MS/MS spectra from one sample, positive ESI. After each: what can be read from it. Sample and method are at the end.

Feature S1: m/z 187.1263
83.0857 210 C6H11+
88.0217 999 C3H6NS+
105.0485 49 C3H9N2S+
121.8561 45
182.0205 41
187.1259 187 C9H19N2S+ (precursor)
Annotation: Tentatively 3-cyclohexyl-1,1-dimethylthiourea, CN(C)C(=S)NC1CCCCC1 (C9H18N2S, [M+H]+). A better scan would help confirm this. Elutes at 614 s.
Ranked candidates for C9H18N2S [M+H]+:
  3-cyclohexyl-1,1-dimethylthiourea, CN(C)C(=S)NC1CCCCC1, p=66%
  none of these, p=34%

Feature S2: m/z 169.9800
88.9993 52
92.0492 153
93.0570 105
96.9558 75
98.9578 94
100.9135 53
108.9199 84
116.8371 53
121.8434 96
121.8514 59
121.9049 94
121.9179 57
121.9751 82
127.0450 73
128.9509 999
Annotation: Likely inorganic or metal-containing ion. Elutes at 617 s.

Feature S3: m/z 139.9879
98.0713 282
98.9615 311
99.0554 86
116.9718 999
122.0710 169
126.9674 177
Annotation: Likely inorganic or metal-containing ion. A better scan would help confirm this. Elutes at 642 s.

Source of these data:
Mass spectrometer: LTQ Orbitrap Velos (Thermo Scientific)
Extract: ethanol/water
Run type: standard
Data set: MetaboLights MTBLS38 - GNPS "Metabolite Standards for the development and validation of MassCascade"
